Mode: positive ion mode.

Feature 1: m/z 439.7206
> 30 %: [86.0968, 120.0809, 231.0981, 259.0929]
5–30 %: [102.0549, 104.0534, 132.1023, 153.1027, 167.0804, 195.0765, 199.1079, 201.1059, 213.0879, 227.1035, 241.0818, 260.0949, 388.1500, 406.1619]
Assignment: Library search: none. Formula: undetermined. Low-mass fragments fit 153.1027 C8H13N2O+, 132.1023 C6H14NO2+, 102.0549 C4H8NO2+, 86.0968 C5H12N+. Possible markers: 86.0968 (leucine or isoleucine immonium). RT = 275 s

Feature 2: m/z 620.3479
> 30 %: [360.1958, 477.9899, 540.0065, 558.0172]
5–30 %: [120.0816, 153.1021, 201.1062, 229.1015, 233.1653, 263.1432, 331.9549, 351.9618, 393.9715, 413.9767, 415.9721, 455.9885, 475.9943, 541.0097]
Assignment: Best ion formula, uncertain: C31H50N5O6S+. A better scan would help confirm this. Some main peaks are unassigned, so the spectrum may be mixed. RT = 275 s

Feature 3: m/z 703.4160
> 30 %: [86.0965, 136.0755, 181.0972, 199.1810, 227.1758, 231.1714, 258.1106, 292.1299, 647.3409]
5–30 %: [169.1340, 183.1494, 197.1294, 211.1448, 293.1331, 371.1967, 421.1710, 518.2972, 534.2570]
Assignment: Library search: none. Formula: undetermined. Low-mass fragments fit 169.1340 C9H17N2O+, 86.0965 C5H12N+. Possible markers: 86.0965 (leucine or isoleucine immonium). RT = 277 s

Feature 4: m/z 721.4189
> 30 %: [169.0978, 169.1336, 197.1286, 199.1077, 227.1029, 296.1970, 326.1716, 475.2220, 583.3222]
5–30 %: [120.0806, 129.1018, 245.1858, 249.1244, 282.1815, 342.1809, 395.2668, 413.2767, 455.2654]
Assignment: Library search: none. Formula: undetermined. RT = 278 s

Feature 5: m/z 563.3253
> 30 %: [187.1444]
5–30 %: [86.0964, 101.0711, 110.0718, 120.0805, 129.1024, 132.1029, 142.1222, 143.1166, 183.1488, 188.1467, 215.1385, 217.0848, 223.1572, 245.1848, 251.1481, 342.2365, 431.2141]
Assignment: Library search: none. Formula: undetermined. Low-mass fragments fit 132.1029 C6H14NO2+, 101.0711 C4H9N2O+, 86.0964 C5H12N+. RT = 279 s

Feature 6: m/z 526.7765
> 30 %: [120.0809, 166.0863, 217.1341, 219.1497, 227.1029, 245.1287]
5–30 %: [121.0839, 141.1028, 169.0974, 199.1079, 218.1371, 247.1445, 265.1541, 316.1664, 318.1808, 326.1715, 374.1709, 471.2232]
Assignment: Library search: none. Formula: undetermined. Low-mass fragments fit 141.1028 C7H13N2O+. RT = 279 s

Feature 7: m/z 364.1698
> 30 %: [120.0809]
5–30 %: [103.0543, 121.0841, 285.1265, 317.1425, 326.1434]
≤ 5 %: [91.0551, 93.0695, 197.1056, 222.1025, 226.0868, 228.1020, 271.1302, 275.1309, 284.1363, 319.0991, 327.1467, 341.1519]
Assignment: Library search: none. Ranked ion formulas (unconfirmed): C18H26N3O3S+ (score 0.16, explains 69%). Low-mass fragments fit 103.0543 C8H7+. RT = 280 s

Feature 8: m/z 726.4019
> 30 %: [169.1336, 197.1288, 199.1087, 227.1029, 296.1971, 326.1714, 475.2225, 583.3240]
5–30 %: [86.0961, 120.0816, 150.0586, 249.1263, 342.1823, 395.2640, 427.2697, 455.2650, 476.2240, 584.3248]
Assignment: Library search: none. Formula: undetermined. Low-mass fragments fit 86.0961 C5H12N+. Possible markers: 86.0961 (leucine or isoleucine immonium). RT = 280 s

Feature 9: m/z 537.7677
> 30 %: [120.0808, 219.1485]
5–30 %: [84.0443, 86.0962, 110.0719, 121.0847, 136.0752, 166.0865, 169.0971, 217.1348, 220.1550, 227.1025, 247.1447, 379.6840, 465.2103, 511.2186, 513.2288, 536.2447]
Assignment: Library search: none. Formula: undetermined. Low-mass fragments fit 86.0962 C5H12N+, 84.0443 C4H6NO+. RT = 280 s

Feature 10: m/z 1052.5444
> 30 %: [227.1024 [C10H15N2O4+], 326.1717, 491.2502, 735.3709, 736.3734, 1052.5443 [C55H74N9O12+ precursor]]
5–30 %: [217.1343 [C13H17N2O+], 245.1293 [C14H17N2O2+], 247.1455 [C14H19N2O2+], 471.2252, 473.2391, 492.2543, 534.3074, 562.3037, 570.2908, 806.4091, 807.4116, 887.4648]
Assignment: [M+H]+ of C55H73N9O12; a weak lead is CC(NC(=O)C(NC(=O)C(N)Cc1ccccc1)C(C)C)C(=O)N1CCCC1C(=O)NC(Cc1ccccc1)C(=O)N1CCCC1C(=O)NC(CCC(=O)O)C(=O)NC(C(=O)NC(Cc1ccccc1)C(=O)O)C(C)C or something close to it. Class: Carboxylic acids and derivatives. RT = 282 s.
Chance of each structure for C55H73N9O12 [M+H]+: CC(NC(=O)C(NC(=O)C(N)Cc1ccccc1)C(C)C)C(=O)N1CCCC1C(=O)NC(Cc1ccccc1)C(=O)N1CCCC1C(=O)NC(CCC(=O)O)C(=O)NC(C(=O)NC(Cc1ccccc1)C(=O)O)C(C)C (0.67); other (0.33)

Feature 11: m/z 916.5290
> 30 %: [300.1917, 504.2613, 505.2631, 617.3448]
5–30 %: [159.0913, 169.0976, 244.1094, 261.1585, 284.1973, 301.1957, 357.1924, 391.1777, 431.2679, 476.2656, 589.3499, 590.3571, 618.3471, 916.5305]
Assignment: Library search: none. Formula: undetermined. Low-mass fragments fit 159.0913 C10H11N2+. Possible markers: 159.0913 (tryptophan immonium). RT = 289 s

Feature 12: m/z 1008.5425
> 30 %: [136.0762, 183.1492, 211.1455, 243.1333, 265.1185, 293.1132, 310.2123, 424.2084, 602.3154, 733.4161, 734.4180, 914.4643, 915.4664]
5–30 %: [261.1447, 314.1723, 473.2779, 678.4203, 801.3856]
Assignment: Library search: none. Formula: undetermined. Low-mass fragments fit 136.0762 C8H10NO+. Possible markers: 136.0762 (tyrosine immonium). RT = 290 s

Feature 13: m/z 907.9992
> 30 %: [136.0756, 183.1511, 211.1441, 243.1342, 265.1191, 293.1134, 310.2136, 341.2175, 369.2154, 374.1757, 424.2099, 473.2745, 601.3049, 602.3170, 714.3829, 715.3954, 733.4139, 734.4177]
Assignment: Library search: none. Formula: undetermined. RT = 290 s

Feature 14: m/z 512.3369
> 30 %: [184.0735 [C5H15NO4P+]]
5–30 %: [86.0971 [C5H12N+], 104.1064 [C5H14NO+], 185.0754, 512.3364 [C24H51NO8P+ precursor]]
≤ 5 %: [125.0011, 258.1073, 311.2596 [C19H35O3+], 494.3246]
Assignment: Tentatively the lipid LPC 16:0;O (C24H50NO8P, [M+H]+). RT = 329 s

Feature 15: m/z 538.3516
> 30 %: [184.0737 [C5H15NO4P+]]
5–30 %: [86.0955, 104.1066 [C5H14NO+], 185.0748, 520.3366, 538.3495 [C26H53NO8P+ precursor]]
≤ 5 %: [125.0005 [C2H6O4P+], 129.1023, 136.0756, 258.1100 [C8H21NO6P+], 518.3262, 536.3290]
Assignment: Likely the lipid LPC 18:1;O (C26H52NO8P, [M+H]+). RT = 331 s

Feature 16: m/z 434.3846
> 30 %: [98.0965 [C6H12N+], 116.1074 [C6H14NO+], 134.1172 [C6H16NO2+], 434.3842 [C24H52NO5+ precursor]]
5–30 %: [118.0850, 130.1233 [C7H16NO+], 140.1088, 146.1172 [C7H16NO2+], 147.1236, 158.1166, 159.1241, 160.1322, 176.1272, 177.1311, 322.3085, 398.3651 [C24H48NO3+ (2 H2O lost)], 416.3754 [C24H50NO4+ (H2O lost)], 417.3824]
Assignment: Likely formula C24H51NO5 ([M+H]+, ion C24H52NO5+). RT = 352 s

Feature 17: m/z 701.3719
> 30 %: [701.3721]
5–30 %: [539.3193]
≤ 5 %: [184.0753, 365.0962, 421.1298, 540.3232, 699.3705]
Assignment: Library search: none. Ranked ion formulas (unconfirmed): C30H57N2O16+ (score 0.18, explains 83%). Mass differences fit C6H10O5 to 539.3193. RT = 365 s

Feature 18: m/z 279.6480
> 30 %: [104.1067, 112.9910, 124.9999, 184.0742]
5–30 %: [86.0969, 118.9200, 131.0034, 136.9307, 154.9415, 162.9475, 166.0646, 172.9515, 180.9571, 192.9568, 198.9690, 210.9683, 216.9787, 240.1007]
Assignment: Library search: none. Formula: undetermined. RT = 377 s

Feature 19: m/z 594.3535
> 30 %: [535.2797 [C27H45NaO7P+ (C3H9N lost)]]
5–30 %: [104.1076 [C5H14NO+], 146.9822 [C2H5NaO4P+], 184.0730, 389.3052, 411.2870, 533.2590, 536.2836, 537.2840, 594.3520 [C30H54NNaO7P+ precursor]]
≤ 5 %: [86.0973 [C5H12N+], 105.1141, 145.1074, 208.0001, 390.3049, 412.2889]
Assignment: Tentatively the lipid LPC 22:4 (C30H54NO7P, [M+Na]+). RT = 406 s

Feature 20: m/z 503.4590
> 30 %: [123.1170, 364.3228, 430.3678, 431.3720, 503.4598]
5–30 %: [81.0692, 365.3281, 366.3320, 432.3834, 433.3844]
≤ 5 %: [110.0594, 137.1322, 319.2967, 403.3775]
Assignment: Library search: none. Ranked ion formulas (unconfirmed): C32H59N2O2+ (score 0.75, explains 73%). The first would be C32H58N2O2 as [M+H]+. If C32H59N2O2+: fragments: 432.3834 C28H50NO2+, 430.3678 C28H48NO2+, 364.3228 C23H42NO2+, 123.1170 C9H15+, 110.0594 C6H8NO+, 81.0692 C6H9+. RT = 452 s

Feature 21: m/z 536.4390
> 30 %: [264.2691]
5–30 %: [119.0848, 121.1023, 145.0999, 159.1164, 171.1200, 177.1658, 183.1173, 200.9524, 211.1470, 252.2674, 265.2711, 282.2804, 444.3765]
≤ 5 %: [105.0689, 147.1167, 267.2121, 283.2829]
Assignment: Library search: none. Formula: undetermined. Low-mass fragments fit 159.1164 C12H15+, 119.0848 C9H11+. RT = 665 s

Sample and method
Source: Kyphosus
Acquired on: maXis
Study design: Untargeted LC-MS/MS of digesta from gut subsections of Kyphosus fish (stomach, midgut, hindgut, pyloric caeca) to describe how gut metabolomes change along the gastrointestinal tract. The design is observational, with five fish sampled at several gut positions, paired with 16S microbiota profiling.
Preparation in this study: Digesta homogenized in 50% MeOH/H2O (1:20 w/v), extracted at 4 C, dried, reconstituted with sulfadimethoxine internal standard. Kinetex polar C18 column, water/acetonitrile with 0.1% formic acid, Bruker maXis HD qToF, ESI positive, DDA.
Run details: material: gut digesta; method: polar C18, ESI positive, DDA, maXis HD; gut section: stomach; extract: 50% MeOH/H2O
Dataset: Fishgut Samples from Kona June 2019
Tags: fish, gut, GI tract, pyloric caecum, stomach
